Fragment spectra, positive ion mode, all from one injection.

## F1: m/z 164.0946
93.030 16
94.035 30
105.051 15
108.041 24
119.033 38
120.041 61
121.049 100 C5H5N4+
122.058 44
149.076 10
164.091 81 C7H10N5+ (precursor)
Call: [M+H]+ of C7H9N5; best candidate, uncertain: 6-dimethylaminopurine, CN(C)c1ncnc2nc[nH]c12. Class: Imidazopyrimidines. A better scan would help confirm this. Confidence 0.59. Observed at 181 s.
Ranked candidates for C7H9N5 [M+H]+: 0.59 6-dimethylaminopurine, CN(C)c1ncnc2nc[nH]c12; 0.41 none of these

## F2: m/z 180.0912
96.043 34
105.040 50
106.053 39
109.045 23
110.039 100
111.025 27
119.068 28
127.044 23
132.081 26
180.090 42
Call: Not annotated. Observed at 183 s.

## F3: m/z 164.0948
94.034 41
95.044 11
96.050 14
107.034 21 C4H3N4+
108.042 39
119.033 60
120.044 57
121.052 100 C5H5N4+
122.062 15
164.094 63 C7H10N5+ (precursor)
Call: [M+H]+ of C7H9N5; best candidate, uncertain: 6-dimethylaminopurine, CN(C)c1ncnc2nc[nH]c12. Class: Imidazopyrimidines. A better scan would help confirm this. Confidence 0.60. Observed at 185 s.
Ranked candidates for C7H9N5 [M+H]+: 0.60 6-dimethylaminopurine, CN(C)c1ncnc2nc[nH]c12; 0.40 none of these

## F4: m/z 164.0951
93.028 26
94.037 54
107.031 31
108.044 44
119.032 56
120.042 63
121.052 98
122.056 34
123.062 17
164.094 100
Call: Tentative composition C7H10N5+. A better scan would help confirm this. Observed at 190 s.

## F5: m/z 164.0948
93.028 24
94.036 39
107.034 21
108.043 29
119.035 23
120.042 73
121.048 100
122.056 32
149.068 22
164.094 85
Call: The ion is C7H10N5+. A better scan would help confirm this. Observed at 193 s.

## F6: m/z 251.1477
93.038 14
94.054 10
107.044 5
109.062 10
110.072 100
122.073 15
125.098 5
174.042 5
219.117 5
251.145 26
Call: Tentative formulas, best first: C15H23OS+, score 0.13. Observed at 197 s.

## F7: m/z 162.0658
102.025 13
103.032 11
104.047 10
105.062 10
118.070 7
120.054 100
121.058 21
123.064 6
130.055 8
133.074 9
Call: Mass differences fit C2H2O to 120.054. Tentative formulas, best first: C8H8N3O+, score 0.39. Observed at 242 s.

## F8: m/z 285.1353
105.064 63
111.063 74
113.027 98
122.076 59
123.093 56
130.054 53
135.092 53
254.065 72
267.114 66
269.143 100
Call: Tentative composition C15H17N4O2+. A better scan would help confirm this. Observed at 246 s.

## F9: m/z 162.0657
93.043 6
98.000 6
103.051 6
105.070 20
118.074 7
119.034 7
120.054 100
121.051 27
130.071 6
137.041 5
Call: Mass differences fit C2H2O to 120.054. Tentative formulas, best first: C8H8N3O+, score 0.38. Observed at 247 s.

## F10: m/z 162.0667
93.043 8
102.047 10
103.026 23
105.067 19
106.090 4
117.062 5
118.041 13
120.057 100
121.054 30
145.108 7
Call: Tentative composition C8H8N3O+. The call may need more than this one scan. Observed at 248 s.

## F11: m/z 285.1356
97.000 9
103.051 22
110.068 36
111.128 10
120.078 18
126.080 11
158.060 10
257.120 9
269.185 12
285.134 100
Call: Tentative composition C15H17N4O2+. A better scan would help confirm this. Observed at 249 s.

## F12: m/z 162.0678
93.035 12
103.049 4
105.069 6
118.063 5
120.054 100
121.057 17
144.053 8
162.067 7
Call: Tentative formulas, best first: C8H8N3O+, score 0.34. Observed at 257 s.

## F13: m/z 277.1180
91.048 12 C2H7N2O2+
103.049 6 C3H7N2O2+
107.047 100 C7H7O+
108.043 9 C6H6NO+
109.073 10
118.069 12
119.047 19 C8H7O+
121.020 9
136.090 9
259.085 7
Call: Tentatively cyclo(3-Hydroxy-Pro-Tyr), O=C1NC(Cc2ccc(O)cc2)C(=O)N2CC(O)CC12 or a related isomer (C14H16N2O4, [M+H]+). A better scan would help confirm this. Confidence 0.51. Observed at 259 s.
Ranked candidates for C14H16N2O4 [M+H]+: 0.39 cyclo(3-Hydroxy-Pro-Tyr), O=C1NC(Cc2ccc(O)cc2)C(=O)N2CC(O)CC12; 0.61 none of these

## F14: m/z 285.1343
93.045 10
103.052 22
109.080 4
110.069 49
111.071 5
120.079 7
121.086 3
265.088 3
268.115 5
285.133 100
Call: Tentative composition C15H17N4O2+. Observed at 261 s.

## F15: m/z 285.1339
93.039 10
103.050 13 C3H7N2O2+
104.055 3
110.070 53 C5H8N3+
111.069 5
120.076 14 C3H10N3O2+
130.067 2
257.140 8 C14H17N4O+
268.111 8
285.135 100 C15H17N4O2+ (precursor)
Call: Tentative composition C15H17N4O2+. Class: Carboxylic acids and derivatives. Confidence 0.86. Observed at 264 s.
Ranked candidates: 0.30 Phe-his, NC(Cc1ccccc1)C(=O)NC(Cc1cnc[nH]1)C(=O)O as [M+H-H2O]+; 0.30 CYCLO(-HIS-PHE), O=C1NC(Cc2cnc[nH]2)C(=O)NC1Cc1ccccc1 as [M+H]+; 0.40 none of these

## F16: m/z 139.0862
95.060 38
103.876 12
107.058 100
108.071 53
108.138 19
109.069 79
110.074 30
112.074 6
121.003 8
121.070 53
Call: Likely formula C7H10N2O ([M+H]+, ion C7H11N2O+). Observed at 265 s.

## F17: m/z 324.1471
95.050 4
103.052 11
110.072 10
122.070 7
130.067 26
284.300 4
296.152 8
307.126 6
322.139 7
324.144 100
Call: Mass differences fit CO to 296.152. Fragments with one fitting formula: 95.050 C6H7O+. Tentative formulas, best first: C13H26NO6S+, score 0.27. Observed at 271 s.

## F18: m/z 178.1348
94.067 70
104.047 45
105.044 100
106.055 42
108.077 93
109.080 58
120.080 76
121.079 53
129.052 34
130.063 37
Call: Fragments with one fitting formula: 94.067 C6H8N+. Observed at 274 s.

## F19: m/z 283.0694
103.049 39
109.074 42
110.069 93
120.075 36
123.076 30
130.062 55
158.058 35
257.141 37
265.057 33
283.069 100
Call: Mass differences fit H2O to 265.057. Observed at 278 s.

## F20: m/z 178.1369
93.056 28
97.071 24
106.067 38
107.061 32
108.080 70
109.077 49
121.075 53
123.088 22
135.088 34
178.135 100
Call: Fragments with one fitting formula: 109.077 C6H9N2+. Observed at 283 s.

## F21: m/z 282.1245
95.084 10 C7H11+
110.084 9
123.076 33
128.990 10
130.066 100 C9H8N+
131.061 10 C8H7N2+
158.055 14
264.111 16 C16H14N3O+
266.105 10
282.122 26 C16H16N3O2+ (precursor)
Call: Tentative composition C16H16N3O2+. Confidence 0.59. Observed at 286 s.

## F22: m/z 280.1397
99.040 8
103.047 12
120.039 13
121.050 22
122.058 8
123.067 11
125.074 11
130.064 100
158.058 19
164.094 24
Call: Unknown. Observed at 293 s.

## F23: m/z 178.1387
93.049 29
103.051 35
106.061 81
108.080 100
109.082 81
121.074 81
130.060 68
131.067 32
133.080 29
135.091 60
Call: Mass differences fit C2H7N to 133.080. Observed at 293 s.

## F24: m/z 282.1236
102.042 5
103.052 10 C8H7+
110.076 3
129.052 3
130.064 100 C9H8N+
131.062 13
132.080 5 C9H10N+
147.086 4
158.063 27
280.136 4
Call: Tentative composition C16H16N3O2+. Confidence 0.61. Observed at 296 s.

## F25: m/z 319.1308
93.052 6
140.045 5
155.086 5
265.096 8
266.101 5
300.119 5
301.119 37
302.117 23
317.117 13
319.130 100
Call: Mass differences fit H2O to 301.119, 3 H2O to 265.096. Observed at 303 s.

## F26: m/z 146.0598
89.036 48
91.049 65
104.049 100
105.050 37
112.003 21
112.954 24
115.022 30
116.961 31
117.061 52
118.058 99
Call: Mass differences fit C2H2O to 104.049. Observed at 305 s.

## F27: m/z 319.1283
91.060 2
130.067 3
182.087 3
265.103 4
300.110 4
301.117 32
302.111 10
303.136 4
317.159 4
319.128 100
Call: Mass differences fit H2O to 301.117. Observed at 315 s.

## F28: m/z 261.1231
91.051 29 C2H7N2O2+
98.054 4
101.069 5 C4H9N2O+
103.054 10 C8H7+
107.048 100 C7H7O+
108.050 9
113.074 5
123.083 11
130.063 7 C9H8N+
136.070 7
Call: [M+H]+ of C14H16N2O3; probably cyclo(tyrosyl-prolyl), O=C1NC(Cc2ccc(O)cc2)C(=O)N2CCCC12 or a near isomer. Confidence 0.73. Observed at 320 s.
Ranked candidates for C14H16N2O3 [M+H]+: 0.73 cyclo(tyrosyl-prolyl), O=C1NC(Cc2ccc(O)cc2)C(=O)N2CCCC12; 0.04 O=C1NC2CCCN(C2=O)C1Cc1ccc(O)cc1; 0.23 none of these

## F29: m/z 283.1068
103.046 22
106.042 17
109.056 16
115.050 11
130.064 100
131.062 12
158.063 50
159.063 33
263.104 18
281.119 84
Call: The ion is C14H16N2NaO3+. This ion alone may not settle the call. Observed at 324 s.

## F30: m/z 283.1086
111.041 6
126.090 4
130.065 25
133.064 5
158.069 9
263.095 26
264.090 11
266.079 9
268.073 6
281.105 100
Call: Tentative composition C14H16N2NaO3+. This ion alone may not settle the call. Much of the strong signal is not assigned to this ion. Observed at 330 s.

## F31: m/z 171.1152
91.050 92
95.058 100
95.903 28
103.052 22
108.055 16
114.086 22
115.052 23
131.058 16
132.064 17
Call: Mass differences fit C4H8 to 115.052, C5H8 to 103.052. Observed at 334 s.

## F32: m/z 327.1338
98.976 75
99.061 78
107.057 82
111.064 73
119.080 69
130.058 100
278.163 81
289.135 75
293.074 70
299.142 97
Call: Unknown. Observed at 339 s.

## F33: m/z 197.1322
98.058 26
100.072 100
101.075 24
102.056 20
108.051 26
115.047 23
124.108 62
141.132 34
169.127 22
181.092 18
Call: No annotation. Observed at 344 s.

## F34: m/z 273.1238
104.057 4
115.054 15 C9H7+
120.034 3
125.039 3
130.060 3
131.063 3
182.079 4 C9H12NO3+
255.113 22 C15H15N2O2+
256.104 4
273.122 100 C15H17N2O3+ (precursor)
Call: Tentative composition C15H17N2O3+. Confidence 0.66. Observed at 361 s.

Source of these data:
Organism: Bacteria (unidentified marine isolate)
MS platform: micrOTOF-Q II
Insecticidal activity class: C
Medium: A1 liquid medium
Method: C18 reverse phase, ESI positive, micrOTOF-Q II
Extract: ethyl acetate
Material: bacterial culture extract
Study: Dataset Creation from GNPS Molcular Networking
